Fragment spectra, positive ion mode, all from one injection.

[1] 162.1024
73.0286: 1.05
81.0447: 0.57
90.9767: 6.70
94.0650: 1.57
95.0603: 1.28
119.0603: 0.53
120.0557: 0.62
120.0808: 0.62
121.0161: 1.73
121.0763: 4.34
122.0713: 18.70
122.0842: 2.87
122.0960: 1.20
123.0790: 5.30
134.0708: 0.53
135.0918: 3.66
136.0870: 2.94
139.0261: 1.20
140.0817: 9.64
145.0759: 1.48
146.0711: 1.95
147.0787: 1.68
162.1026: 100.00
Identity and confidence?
Ion C9H12N3+, likely [M+H]+ of C9H11N3; structure open. (p = 0.87). Observed at 459 s.
Peaks:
- 162.1026 = C9H12N3+ precursor
- 146.0711 = C8H8N3+ (loss of CH4)
- 145.0759 = C9H9N2+ (loss of NH3)
- 136.0870 = C7H10N3+ (loss of C2H2)
- 135.0918 = C8H11N2+ (loss of HCN)
- 122.0960 = C8H12N+ (loss of CN2)
- 122.0713 = C6H8N3+ (loss of C3H4)
- 121.0763 = C7H9N2+ (loss of C2H3N)
- 95.0603 = C5H7N2+ (loss of C4H5N)
- 94.0650 = C6H8N+ (loss of C3H4N2)

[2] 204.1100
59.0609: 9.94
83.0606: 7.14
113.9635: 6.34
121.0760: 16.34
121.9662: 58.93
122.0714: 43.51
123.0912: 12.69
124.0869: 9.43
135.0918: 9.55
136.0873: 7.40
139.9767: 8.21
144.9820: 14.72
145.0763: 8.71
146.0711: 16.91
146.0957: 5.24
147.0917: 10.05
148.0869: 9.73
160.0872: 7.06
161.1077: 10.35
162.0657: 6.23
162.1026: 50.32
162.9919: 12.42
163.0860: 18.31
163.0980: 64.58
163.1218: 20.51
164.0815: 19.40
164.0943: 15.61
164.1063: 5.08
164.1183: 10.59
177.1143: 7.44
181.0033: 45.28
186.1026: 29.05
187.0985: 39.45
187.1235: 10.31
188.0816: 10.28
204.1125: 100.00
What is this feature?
Low-mass fragments fit 83.0606 C4H7N2+, 59.0609 C2H7N2+. Formula: undetermined. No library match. Observed at 460 s.

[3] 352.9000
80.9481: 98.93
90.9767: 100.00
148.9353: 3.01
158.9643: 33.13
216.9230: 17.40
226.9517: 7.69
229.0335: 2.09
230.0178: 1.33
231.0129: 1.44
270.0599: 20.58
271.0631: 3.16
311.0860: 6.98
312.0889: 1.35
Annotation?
Likely inorganic or metal-containing ion. (p = 0.80). Observed at 461 s.

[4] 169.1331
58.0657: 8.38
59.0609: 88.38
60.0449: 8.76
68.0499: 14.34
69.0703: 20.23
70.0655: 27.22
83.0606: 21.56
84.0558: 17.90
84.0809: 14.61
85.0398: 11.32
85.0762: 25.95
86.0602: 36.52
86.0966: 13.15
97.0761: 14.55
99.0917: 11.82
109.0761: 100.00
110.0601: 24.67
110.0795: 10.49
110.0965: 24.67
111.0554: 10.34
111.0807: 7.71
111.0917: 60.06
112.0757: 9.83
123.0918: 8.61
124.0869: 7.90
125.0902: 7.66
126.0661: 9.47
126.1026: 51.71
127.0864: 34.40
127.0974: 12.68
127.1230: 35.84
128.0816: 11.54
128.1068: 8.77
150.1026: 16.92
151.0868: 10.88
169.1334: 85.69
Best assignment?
Ion C9H17N2O+, likely [M+H]+ of C9H16N2O; structure open. (p = 0.82). Observed at 461 s.
Peaks:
- 169.1334 = C9H17N2O+ precursor
- 128.1068 = C7H14NO+ (loss of C2H3N)
- 127.1230 = C7H15N2+ (loss of C2H2O)
- 127.0864 = C6H11N2O+ (loss of C3H6)
- 123.0918 = C7H11N2+ (loss of C2H6O)
- 112.0757 = C6H10NO+ (loss of C3H7N)
- 111.0917 = C6H11N2+ (loss of C3H6O)
- 111.0807 = C7H11O+ (loss of C2H6N2)
- 111.0554 = C5H7N2O+ (loss of C4H10)
- 110.0965 = C7H12N+ (loss of C2H5NO)
- 110.0601 = C6H8NO+ (loss of C3H9N)
- 109.0761 = C6H9N2+ (loss of C3H8O)
- 99.0917 = C5H11N2+ (loss of C4H6O)
- 97.0761 = C5H9N2+ (loss of C4H8O)
- 86.0966 = C5H12N+ (loss of C4H5NO)
- 86.0602 = C4H8NO+ (loss of C5H9N)
- 85.0762 = C4H9N2+ (loss of C5H8O)
- 85.0398 = C3H5N2O+ (loss of C6H12)
- 84.0809 = C5H10N+ (loss of C4H7NO)
- 83.0606 = C4H7N2+ (loss of C5H10O)
- 70.0655 = C4H8N+ (loss of C5H9NO)
- 69.0703 = C5H9+ (loss of C4H8N2O)
- 68.0499 = C4H6N+ (loss of C5H11NO)
- 60.0449 = C2H6NO+ (loss of C7H11N)
- 59.0609 = C2H7N2+ (loss of C7H10O)
- 58.0657 = C3H8N+ (loss of C6H9NO)

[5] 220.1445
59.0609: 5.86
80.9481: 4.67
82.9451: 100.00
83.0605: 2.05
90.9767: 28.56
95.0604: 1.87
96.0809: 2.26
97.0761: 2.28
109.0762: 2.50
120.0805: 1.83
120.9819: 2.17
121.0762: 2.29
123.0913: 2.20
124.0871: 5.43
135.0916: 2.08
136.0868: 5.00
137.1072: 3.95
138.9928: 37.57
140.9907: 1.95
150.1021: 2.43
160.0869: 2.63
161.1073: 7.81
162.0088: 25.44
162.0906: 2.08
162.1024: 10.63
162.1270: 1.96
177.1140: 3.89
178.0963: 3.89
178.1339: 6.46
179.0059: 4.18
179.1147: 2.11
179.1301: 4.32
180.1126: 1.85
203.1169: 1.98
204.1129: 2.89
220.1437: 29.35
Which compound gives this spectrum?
Best ion formula, uncertain: C12H18N3O+. Another ion of the same compound would help confirm this. Much of the strong signal is not assigned to this ion. Observed at 461 s.

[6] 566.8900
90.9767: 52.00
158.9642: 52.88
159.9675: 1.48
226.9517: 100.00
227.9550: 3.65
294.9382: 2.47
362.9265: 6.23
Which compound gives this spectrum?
Likely inorganic or metal-containing ion. (p = 0.80). Observed at 462 s.

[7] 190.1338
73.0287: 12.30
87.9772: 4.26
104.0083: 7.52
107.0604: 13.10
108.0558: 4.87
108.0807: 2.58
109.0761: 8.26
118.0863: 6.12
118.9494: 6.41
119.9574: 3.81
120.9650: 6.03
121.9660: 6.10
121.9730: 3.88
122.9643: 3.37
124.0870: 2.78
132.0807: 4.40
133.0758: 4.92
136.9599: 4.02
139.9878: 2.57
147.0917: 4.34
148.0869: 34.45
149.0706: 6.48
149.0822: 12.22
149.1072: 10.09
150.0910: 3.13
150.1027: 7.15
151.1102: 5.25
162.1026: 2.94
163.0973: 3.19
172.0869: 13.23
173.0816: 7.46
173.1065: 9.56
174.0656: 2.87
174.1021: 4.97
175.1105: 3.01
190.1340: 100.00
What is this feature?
Best ion formula, uncertain: C11H16N3+. (p = 0.59). Observed at 462 s.
Peaks:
- 190.1340 = C11H16N3+ precursor
- 174.1021 = C10H12N3+ (loss of CH4)
- 173.1065 = C11H13N2+ (loss of NH3)
- 162.1026 = C9H12N3+ (loss of C2H4)
- 150.1027 = C8H12N3+ (loss of C3H4)
- 149.1072 = C9H13N2+ (loss of C2H3N)
- 148.0869 = C8H10N3+ (loss of C3H6)
- 147.0917 = C9H11N2+ (loss of C2H5N)
- 133.0758 = C8H9N2+ (loss of C3H7N)
- 132.0807 = C9H10N+ (loss of C2H6N2)
- 124.0870 = C6H10N3+ (loss of C5H6)
- 109.0761 = C6H9N2+ (loss of C5H7N)
- 108.0807 = C7H10N+ (loss of C4H6N2)
- 108.0558 = C5H6N3+ (loss of C6H10)
- 107.0604 = C6H7N2+ (loss of C5H9N)

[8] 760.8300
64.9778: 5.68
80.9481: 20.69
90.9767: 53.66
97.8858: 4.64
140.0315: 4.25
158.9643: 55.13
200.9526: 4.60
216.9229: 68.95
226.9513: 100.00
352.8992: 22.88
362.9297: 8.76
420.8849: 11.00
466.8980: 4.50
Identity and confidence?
Probably not a sample metabolite as such: salt cluster ion, C10H10O20ClNa12+. (p = 0.74). Observed at 462 s.

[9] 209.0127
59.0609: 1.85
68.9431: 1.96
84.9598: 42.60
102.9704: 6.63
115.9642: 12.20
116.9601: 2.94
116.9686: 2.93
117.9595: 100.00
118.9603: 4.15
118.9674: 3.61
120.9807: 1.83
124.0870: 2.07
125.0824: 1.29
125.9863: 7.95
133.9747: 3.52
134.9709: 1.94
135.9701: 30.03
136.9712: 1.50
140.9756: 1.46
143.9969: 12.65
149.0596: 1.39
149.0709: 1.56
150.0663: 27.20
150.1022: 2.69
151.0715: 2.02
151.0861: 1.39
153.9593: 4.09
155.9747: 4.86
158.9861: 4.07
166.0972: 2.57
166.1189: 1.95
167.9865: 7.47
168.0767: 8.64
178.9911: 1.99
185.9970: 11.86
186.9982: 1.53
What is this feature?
Likely inorganic or metal-containing ion. (p = 0.80). Observed at 463 s.

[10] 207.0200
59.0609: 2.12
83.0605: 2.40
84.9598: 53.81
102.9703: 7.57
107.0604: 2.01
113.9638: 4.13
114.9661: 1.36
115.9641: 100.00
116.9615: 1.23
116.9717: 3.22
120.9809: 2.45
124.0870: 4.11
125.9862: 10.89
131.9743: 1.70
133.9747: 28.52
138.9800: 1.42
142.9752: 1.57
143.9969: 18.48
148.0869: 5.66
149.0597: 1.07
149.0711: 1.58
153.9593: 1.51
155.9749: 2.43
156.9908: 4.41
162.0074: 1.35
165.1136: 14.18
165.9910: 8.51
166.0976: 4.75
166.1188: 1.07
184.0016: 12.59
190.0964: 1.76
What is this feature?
Likely inorganic or metal-containing ion. (p = 0.80). Observed at 464 s.

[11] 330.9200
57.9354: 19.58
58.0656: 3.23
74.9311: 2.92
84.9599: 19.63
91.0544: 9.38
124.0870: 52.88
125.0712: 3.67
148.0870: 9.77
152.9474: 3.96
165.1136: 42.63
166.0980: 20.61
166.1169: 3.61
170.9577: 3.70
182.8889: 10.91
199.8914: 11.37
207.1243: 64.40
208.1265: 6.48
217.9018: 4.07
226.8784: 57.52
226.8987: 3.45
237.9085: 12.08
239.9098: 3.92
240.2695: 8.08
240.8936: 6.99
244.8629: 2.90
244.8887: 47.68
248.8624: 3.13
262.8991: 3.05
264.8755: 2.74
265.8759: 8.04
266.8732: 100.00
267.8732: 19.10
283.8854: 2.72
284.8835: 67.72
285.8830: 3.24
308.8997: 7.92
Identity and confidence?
Likely inorganic or metal-containing ion. (p = 0.80). Observed at 465 s.

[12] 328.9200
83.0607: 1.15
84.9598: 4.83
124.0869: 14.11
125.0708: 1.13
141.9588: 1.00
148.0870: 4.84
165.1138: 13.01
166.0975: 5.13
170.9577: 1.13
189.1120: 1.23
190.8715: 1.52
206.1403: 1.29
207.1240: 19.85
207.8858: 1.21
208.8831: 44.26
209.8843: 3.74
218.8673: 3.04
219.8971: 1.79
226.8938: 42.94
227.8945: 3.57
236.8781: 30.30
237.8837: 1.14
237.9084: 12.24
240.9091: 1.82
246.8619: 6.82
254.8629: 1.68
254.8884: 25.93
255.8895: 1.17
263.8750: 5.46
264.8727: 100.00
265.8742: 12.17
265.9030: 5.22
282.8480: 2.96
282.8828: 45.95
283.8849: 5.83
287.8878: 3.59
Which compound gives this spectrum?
Likely inorganic or metal-containing ion. (p = 0.80). Observed at 466 s.

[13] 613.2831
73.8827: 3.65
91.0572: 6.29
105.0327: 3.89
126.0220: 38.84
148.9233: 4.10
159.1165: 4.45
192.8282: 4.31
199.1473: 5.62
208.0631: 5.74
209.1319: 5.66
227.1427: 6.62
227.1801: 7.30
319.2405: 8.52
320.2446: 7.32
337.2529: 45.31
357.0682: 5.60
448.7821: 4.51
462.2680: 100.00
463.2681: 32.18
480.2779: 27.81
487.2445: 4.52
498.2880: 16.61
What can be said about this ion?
[M+NH4]+ of C26H45NO10S2; a weak lead is 3-Sulfocholyltaurine, CC(CCC(=O)NCCS(=O)(=O)O)C1CCC2C3C(O)CC4CC(OS(=O)(=O)O)CCC4(C)C3CC(O)C12C or something close to it. Likely class: Steroids and steroid derivatives. (p = 0.52). Observed at 467 s.
Peaks:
- 498.2880 = C23H48NO6S2+ (loss of C3HNO4)
- 357.0682 = C12H21O8S2+
- 227.1801 = C17H23+
- 227.1427 = C16H19O+
- 208.0631 = C7H14NO4S+
- 199.1473 = C15H19+
- 159.1165 = C12H15+
- 126.0220 = C2H8NO3S+
- 91.0572 = C4H11S+
Possible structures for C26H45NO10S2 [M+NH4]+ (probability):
- 3-Sulfocholyltaurine, CC(CCC(=O)NCCS(=O)(=O)O)C1CCC2C3C(O)CC4CC(OS(=O)(=O)O)CCC4(C)C3CC(O)C12C: 0.28
- CC(CCC(=O)NCCS(=O)(=O)O)C1CCC2C3C(OS(=O)(=O)O)CC4CC(O)CCC4(C)C3CC(O)C12C: 0.14
- CC(CCC(=O)NCCS(=O)(=O)O)C1CCC2C3C(O)CC4CC(O)CCC4(C)C3CC(OS(=O)(=O)O)C12C (in silico): 0.03
- none of these: 0.55

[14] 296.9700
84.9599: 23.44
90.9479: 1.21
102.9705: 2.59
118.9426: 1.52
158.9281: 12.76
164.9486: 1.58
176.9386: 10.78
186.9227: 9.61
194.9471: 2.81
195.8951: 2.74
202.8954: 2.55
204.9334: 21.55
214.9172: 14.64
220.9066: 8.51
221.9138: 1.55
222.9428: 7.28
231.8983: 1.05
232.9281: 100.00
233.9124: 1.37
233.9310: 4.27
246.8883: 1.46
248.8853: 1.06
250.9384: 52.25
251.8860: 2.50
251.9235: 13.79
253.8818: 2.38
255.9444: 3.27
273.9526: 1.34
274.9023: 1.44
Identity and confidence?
Likely inorganic or metal-containing ion. (p = 0.80). Observed at 467 s.

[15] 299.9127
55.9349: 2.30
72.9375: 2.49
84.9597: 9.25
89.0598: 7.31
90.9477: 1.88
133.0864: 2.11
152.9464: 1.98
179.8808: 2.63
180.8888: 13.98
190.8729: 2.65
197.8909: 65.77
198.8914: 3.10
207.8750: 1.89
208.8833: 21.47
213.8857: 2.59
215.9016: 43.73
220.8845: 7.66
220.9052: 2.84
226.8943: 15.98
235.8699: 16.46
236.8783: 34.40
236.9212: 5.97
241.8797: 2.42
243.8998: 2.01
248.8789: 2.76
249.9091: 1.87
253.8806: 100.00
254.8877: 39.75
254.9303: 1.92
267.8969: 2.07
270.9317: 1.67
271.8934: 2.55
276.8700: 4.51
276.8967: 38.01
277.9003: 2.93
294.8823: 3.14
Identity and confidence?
Likely inorganic or metal-containing ion. (p = 0.80). Observed at 469 s.

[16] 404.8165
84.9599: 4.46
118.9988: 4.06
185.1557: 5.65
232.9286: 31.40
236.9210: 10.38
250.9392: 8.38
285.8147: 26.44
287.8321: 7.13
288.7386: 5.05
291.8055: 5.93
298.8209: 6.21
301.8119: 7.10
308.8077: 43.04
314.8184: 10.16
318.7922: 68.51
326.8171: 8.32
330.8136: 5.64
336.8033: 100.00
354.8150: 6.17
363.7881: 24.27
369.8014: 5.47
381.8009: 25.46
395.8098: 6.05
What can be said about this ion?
Likely inorganic or metal-containing ion. (p = 0.80). Observed at 470 s.

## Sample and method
Sample origin: Mus musculus
Acquired on: Q Exactive
Preparation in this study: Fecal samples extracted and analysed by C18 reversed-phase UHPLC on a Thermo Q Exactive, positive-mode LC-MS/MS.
Sample metadata: latitude and longitude as deposited: 42.06 N, 87.67 W; treatment: control (no sleep disruption); strain: C57BL/6N; time: before sleep disruption; method: C18 RP UHPLC, Q Exactive, positive mode; medium: regular chow diet; material: feces
Dataset: ONR MouseStudy
